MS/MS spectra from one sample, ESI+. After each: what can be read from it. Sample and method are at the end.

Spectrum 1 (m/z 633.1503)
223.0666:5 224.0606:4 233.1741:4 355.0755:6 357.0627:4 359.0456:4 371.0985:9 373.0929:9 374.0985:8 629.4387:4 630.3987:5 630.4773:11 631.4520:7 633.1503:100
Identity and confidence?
Unknown. Retention time: 344 s.

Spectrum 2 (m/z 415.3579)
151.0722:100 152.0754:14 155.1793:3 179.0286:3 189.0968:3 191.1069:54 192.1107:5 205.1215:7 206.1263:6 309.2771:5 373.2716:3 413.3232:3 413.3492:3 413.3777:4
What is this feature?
Best ion formula, uncertain: C28H47O2+. This scan alone may not settle the call. Some main peaks are unassigned, so the spectrum may be mixed. Retention time: 333 s.

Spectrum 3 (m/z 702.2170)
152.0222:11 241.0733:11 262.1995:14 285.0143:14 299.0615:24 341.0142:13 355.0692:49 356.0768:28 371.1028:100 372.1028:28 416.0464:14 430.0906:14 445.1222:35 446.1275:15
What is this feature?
Reads as siloxane background ion. This scan alone may not settle the call. (p = 0.93). Retention time: 365 s.

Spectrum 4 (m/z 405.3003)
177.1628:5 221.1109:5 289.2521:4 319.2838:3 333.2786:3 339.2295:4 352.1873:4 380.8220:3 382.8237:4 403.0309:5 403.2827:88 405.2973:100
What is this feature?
Best ion formula, uncertain: C25H41O4+. Retention time: 332 s.

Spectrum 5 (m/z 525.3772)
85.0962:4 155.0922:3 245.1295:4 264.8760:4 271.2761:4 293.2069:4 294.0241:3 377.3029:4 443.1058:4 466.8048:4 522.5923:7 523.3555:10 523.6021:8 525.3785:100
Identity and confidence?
Best ion formula, uncertain: C28H54NaO7+. This scan alone may not settle the call. Retention time: 332 s.

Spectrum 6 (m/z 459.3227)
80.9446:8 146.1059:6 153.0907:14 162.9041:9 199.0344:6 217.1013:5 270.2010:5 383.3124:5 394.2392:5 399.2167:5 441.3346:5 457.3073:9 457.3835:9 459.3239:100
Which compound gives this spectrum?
Best ion formula, uncertain: C30H44NaO2+. Another ion of the same compound would help confirm this. Retention time: 342 s.

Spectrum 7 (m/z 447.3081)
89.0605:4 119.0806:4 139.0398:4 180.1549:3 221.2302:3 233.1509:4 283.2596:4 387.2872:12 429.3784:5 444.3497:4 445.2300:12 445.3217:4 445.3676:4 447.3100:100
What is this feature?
Precursor loses C2H4O2 to 387.2872. Low-mass fragments fit 89.0605 C4H9O2+. Often a marker: 89.0605 (polyethylene glycol unit); isomers are possible. Retention time: 329 s.

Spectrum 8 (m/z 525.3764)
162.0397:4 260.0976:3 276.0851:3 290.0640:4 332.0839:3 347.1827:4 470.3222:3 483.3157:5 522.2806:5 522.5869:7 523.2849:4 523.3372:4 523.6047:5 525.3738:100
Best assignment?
Best ion formula, uncertain: C28H54NaO7+. This scan alone may not settle the call. Retention time: 321 s.

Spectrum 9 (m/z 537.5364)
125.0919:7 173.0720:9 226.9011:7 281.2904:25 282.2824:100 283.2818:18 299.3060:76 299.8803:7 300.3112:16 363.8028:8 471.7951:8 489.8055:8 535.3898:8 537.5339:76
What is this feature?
Ion formula C34H69N2O2+; adduct and structure open. This scan alone may not settle the call. Retention time: 356 s.

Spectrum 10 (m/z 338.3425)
83.0812:2 85.0970:2 95.0802:3 97.0981:4 111.1136:3 121.0968:3 135.1134:2 142.1196:3 149.1324:3[C11H17+] 170.1525:4[C10H20NO+] 303.3028:7[C22H39+] 321.3156:19[C22H41O+] 322.3211:4 338.3427:100[C22H44NO+ precursor]
Identity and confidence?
Probably FA 22:1 amide, C22H43NO, as [M+H]+. (p = 0.76). Retention time: 355 s.

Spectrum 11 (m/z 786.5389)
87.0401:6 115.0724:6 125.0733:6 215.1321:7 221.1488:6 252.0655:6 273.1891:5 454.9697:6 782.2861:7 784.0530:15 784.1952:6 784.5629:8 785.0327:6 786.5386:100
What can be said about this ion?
Best ion formula, uncertain: C46H77NO7P+. Another ion of the same compound would help confirm this. Retention time: 371 s.

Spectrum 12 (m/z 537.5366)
281.2946:27[C18H37N2+] 282.2785:100[C18H36NO+] 283.2807:9 284.3506:3 299.3061:48[C18H39N2O+] 300.3125:18 338.1083:2 405.2977:2 426.8110:3 471.7898:4 489.8012:8 491.8143:2 535.3766:3 537.5356:58[C34H69N2O2+ precursor]
Identity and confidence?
[M+H]+ of C34H68N2O2; a weak lead is N-[2-(hexadecanoylamino)ethyl]hexadecanamide, CCCCCCCCCCCCCCCC(=O)NCCNC(=O)CCCCCCCCCCCCCCC or something close to it. Class: Fatty Acyls. This scan alone may not settle the call. (p = 0.62). Retention time: 358 s.
Chance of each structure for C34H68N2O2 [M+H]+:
N-[2-(hexadecanoylamino)ethyl]hexadecanamide, CCCCCCCCCCCCCCCC(=O)NCCNC(=O)CCCCCCCCCCCCCCC 62%
other 38%

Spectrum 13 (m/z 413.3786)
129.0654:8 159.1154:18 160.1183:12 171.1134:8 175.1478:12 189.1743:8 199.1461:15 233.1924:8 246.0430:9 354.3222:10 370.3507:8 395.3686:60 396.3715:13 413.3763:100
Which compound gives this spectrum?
Best ion formula, uncertain: C29H49O+. Retention time: 360 s.

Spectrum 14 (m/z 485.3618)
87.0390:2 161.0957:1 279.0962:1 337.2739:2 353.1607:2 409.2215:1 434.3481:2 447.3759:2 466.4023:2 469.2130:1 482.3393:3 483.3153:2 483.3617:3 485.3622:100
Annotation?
Best ion formula, uncertain: C29H50NaO4+. Another ion of the same compound would help confirm this. Retention time: 321 s.

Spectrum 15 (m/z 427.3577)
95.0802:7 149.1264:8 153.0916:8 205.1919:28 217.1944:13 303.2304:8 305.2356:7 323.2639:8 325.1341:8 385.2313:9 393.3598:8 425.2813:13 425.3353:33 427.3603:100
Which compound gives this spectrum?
Low-mass fragments fit 149.1264 C6H17N2O2+. Retention time: 341 s.

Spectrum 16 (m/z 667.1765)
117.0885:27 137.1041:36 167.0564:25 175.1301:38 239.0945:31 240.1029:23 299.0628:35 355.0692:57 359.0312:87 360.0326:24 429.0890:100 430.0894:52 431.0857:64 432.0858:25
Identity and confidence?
Reads as siloxane background ion. This scan alone may not settle the call. (p = 0.91). Retention time: 364 s.

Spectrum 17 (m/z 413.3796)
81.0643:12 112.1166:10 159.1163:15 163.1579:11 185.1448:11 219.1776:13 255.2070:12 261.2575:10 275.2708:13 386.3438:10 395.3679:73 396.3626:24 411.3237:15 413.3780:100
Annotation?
Best ion formula, uncertain: C29H49O+. Retention time: 339 s.

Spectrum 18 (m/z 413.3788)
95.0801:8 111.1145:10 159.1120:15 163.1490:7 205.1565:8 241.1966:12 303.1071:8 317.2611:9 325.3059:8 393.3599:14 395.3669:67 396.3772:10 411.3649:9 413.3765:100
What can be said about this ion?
Best ion formula, uncertain: C29H49O+. Retention time: 338 s.

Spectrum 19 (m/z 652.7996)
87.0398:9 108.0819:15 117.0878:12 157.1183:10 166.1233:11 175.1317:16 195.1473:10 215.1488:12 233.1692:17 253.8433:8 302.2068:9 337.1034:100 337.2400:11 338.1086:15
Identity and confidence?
Low-mass fragments fit 166.1233 C10H16NO+, 108.0819 C7H10N+. Retention time: 342 s.

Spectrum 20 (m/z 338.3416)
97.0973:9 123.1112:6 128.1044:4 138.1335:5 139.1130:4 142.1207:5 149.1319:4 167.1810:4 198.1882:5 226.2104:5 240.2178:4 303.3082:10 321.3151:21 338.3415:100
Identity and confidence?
Probably FA 22:1 amide, C22H43NO, as [M+H]+. Retention time: 354 s.

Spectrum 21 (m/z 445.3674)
149.0944:17[C10H13O+] 165.0880:79 166.0968:23 175.1066:13 205.1220:16[C13H17O2+] 231.1351:28[C15H19O2+] 247.1762:14 359.0169:15 409.3481:24[C29H45O+] 410.3356:13 427.3538:100[C29H47O2+] 428.3634:50 429.3719:16 445.3672:22[C29H49O3+ precursor]
Identity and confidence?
Best ion formula, uncertain: C29H49O3+. (p = 0.80). Retention time: 343 s.
Chance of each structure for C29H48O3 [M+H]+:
CCC(CCC(C)C1CCC2=C3C(O)C4OC45CC(O)CCC5(C)C3CCC21C)C(C)C 15%
3b,5-dihydroxy-5a-stigmast-7-en-6-one, CCC(CCC(C)C1CCC2C3=CC(=O)C4(O)CC(O)CCC4(C)C3CCC21C)C(C)C 4%
other 81%

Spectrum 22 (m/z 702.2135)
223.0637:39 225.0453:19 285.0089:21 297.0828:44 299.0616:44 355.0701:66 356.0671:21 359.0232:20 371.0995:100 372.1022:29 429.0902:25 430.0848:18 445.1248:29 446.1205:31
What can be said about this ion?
Reads as siloxane background ion. (p = 0.95). Retention time: 363 s.

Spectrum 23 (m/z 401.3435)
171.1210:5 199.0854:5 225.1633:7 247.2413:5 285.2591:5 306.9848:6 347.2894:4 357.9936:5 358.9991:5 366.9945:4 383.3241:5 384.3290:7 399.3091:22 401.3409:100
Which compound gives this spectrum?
Best ion formula, uncertain: C27H45O2+. This scan alone may not settle the call. Retention time: 346 s.

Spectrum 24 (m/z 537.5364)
281.2924:16[C18H37N2+] 282.2806:100[C18H36NO+] 283.2802:20 289.0432:5 299.2730:7 299.3059:43[C18H39N2O+] 300.3096:9 301.3116:7 328.3331:5 408.7836:5 471.8042:4 489.8036:5 519.5261:5[C34H67N2O+] 537.5340:73[C34H69N2O2+ precursor]
Identity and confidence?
[M+H]+ of C34H68N2O2; a weak lead is N-[2-(hexadecanoylamino)ethyl]hexadecanamide, CCCCCCCCCCCCCCCC(=O)NCCNC(=O)CCCCCCCCCCCCCCC or something close to it. Class: Fatty Acyls. (p = 0.63). Retention time: 357 s.
Chance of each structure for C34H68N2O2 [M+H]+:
N-[2-(hexadecanoylamino)ethyl]hexadecanamide, CCCCCCCCCCCCCCCC(=O)NCCNC(=O)CCCCCCCCCCCCCCC 63%
other 37%

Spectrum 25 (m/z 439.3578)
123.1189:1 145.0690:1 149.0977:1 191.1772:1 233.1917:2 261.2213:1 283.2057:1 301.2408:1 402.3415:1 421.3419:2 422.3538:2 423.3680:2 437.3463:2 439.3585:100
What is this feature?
Best ion formula, uncertain: C30H47O2+. Retention time: 352 s.

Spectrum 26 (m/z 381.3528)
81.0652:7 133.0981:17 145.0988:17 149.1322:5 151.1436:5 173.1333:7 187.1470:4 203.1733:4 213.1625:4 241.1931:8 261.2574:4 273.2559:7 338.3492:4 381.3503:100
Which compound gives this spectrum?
Best ion formula, uncertain: C28H45+. This scan alone may not settle the call. Retention time: 349 s.

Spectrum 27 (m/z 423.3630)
95.0812:8 107.0818:5 121.0977:7 123.1145:8 175.1453:5 203.1795:6[C15H23+] 205.1592:7[C14H21O+] 205.1925:9[C15H25+] 217.1943:9[C16H25+] 219.1758:13 327.2677:55[C23H35O+] 328.2749:10 339.2695:26[C24H35O+] 423.3641:100[C30H47O+ precursor]
What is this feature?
Ion C30H47O+, likely [M+H]+ of C30H46O; structure open. (p = 0.83). Retention time: 357 s.

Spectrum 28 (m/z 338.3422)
95.0827:3 97.0607:4 97.0964:3 114.0876:3 123.1123:3 125.0922:2 128.1041:3 135.1117:2 170.1588:2 254.2455:3[C16H32NO+] 303.3052:7[C22H39+] 321.3145:21[C22H41O+] 322.3227:5 338.3416:100[C22H44NO+ precursor]
Identity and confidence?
Probably FA 22:1 amide, C22H43NO, as [M+H]+. This scan alone may not settle the call. (p = 0.81). Retention time: 356 s.

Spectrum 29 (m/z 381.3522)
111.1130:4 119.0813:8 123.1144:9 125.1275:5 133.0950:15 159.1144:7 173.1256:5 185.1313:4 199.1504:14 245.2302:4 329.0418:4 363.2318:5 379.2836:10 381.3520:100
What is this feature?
Best ion formula, uncertain: C28H45+. This scan alone may not settle the call. Retention time: 350 s.

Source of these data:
Organism: Homo sapiens
MS platform: maXis
Clinical group: healthy
Material: feces
Project: DrugMetabolism
